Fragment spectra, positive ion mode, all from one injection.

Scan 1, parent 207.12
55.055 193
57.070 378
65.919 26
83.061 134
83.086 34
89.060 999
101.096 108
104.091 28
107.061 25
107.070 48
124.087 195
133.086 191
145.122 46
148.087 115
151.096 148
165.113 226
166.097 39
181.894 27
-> Fragments with one fitting formula: 133.086 C6H13O3+, 124.087 C6H10N3+, 83.061 C4H7N2+, 57.070 C4H9+. Often a marker: 133.086 (polyethylene glycol unit); isomers are possible. Elutes at 76 s.

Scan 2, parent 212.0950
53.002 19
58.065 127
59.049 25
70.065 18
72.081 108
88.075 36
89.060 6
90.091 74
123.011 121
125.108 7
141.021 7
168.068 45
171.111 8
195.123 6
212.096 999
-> Fragments with one fitting formula: 125.108 C7H13N2+, 90.091 C4H12NO+, 88.075 C4H10NO+, 72.081 C4H10N+, 70.065 C4H8N+, 59.049 C3H7O+, 58.065 C3H8N+. Elutes at 78 s.

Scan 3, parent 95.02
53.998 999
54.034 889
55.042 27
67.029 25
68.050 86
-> No confident match or formula. Elutes at 74 s.

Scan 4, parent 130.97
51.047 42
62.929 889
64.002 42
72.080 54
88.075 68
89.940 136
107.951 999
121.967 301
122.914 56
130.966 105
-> Reads as inorganic or metal-containing ion. Elutes at 55 s.

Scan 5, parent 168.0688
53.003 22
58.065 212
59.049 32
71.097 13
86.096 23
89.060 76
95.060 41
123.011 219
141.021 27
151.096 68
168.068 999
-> Fragments with one fitting formula: 89.060 C4H9O2+, 59.049 C3H7O+, 58.065 C3H8N+. Often a marker: 89.060 (polyethylene glycol unit); isomers are possible. Elutes at 83 s.

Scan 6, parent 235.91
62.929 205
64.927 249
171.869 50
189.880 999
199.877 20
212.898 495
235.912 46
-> Reads as inorganic or metal-containing ion. Elutes at 62 s.

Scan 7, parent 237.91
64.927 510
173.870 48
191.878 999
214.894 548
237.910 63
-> Reads as inorganic or metal-containing ion. Elutes at 65 s.

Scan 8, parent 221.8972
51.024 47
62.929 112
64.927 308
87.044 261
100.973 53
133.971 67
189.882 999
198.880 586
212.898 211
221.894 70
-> Reads as inorganic or metal-containing ion. Elutes at 70 s.

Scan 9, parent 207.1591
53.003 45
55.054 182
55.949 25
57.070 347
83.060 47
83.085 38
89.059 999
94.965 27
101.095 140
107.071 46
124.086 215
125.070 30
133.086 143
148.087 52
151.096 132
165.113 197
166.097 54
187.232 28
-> Fragments with one fitting formula: 165.113 C7H17O4+, 148.087 C8H10N3+, 133.086 C6H13O3+, 89.059 C4H9O2+, 57.070 C4H9+. Often a marker: 89.059 (polyethylene glycol unit); isomers are possible. Elutes at 80 s.

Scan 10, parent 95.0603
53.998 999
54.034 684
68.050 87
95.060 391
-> Fragments with one fitting formula: 68.050 C4H6N+, 54.034 C3H4N+. Elutes at 82 s.

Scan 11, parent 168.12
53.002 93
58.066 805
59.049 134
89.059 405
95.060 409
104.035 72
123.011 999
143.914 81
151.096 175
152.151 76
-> Unknown. Elutes at 74 s.

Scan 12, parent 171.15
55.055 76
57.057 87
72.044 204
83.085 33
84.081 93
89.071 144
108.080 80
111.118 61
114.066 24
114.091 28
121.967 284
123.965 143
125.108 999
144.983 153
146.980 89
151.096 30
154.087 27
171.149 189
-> Fragments with one fitting formula: 125.108 C7H13N2+, 89.071 C3H9N2O+, 84.081 C5H10N+, 72.044 C3H6NO+, 55.055 C4H7+. Elutes at 86 s.

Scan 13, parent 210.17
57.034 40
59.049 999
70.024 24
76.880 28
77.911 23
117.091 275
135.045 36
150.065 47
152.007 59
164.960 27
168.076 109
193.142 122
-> No annotation. Elutes at 68 s.

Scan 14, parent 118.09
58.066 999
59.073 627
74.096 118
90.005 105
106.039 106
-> No annotation. Elutes at 72 s.

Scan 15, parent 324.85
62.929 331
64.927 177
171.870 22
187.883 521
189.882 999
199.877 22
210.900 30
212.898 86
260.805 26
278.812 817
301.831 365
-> Reads as inorganic or metal-containing ion. Elutes at 83 s.

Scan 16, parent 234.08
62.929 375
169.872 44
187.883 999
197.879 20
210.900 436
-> Reads as inorganic or metal-containing ion. Elutes at 82 s.

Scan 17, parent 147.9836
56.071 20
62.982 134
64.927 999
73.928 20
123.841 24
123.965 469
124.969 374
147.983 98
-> Reads as inorganic or metal-containing ion. Elutes at 86 s.

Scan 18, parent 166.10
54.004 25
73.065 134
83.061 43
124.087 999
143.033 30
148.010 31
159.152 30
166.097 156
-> Fragments with one fitting formula: 73.065 C4H9O+. Elutes at 74 s.

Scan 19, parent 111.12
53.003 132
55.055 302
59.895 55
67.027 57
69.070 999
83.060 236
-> Unknown. Elutes at 84 s.

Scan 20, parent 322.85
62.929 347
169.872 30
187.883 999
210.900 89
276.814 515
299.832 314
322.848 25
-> Reads as inorganic or metal-containing ion. Elutes at 69 s.

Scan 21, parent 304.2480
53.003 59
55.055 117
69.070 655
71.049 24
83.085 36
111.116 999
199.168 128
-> Fragments with one fitting formula: 69.070 C5H9+, 55.055 C4H7+. Elutes at 63 s.

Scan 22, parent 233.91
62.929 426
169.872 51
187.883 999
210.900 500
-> Reads as inorganic or metal-containing ion. Elutes at 62 s.

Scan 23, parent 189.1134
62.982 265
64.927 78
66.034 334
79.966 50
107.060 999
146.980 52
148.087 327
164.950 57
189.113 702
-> Fragments with one fitting formula: 148.087 C8H10N3+, 107.060 C6H7N2+, 66.034 C4H4N+. Elutes at 57 s.

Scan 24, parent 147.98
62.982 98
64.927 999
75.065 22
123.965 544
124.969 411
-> Reads as inorganic or metal-containing ion. Elutes at 70 s.

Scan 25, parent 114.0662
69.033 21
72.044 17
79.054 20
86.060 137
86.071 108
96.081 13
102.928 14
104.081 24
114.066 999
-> Fragments with one fitting formula: 86.071 C3H8N3+, 86.060 C4H8NO+, 72.044 C3H6NO+, 69.033 C4H5O+. Elutes at 79 s.

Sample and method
Sample origin: Homo sapiens
Instrument: Q Exactive
This injection: clinical group: resistant hypertension patients; material: urine; extract: chloroform/methanol/water (1:3:1); smoking: NonSmoker; method: pHILIC, Q Exactive, positive mode MS/MS
Project: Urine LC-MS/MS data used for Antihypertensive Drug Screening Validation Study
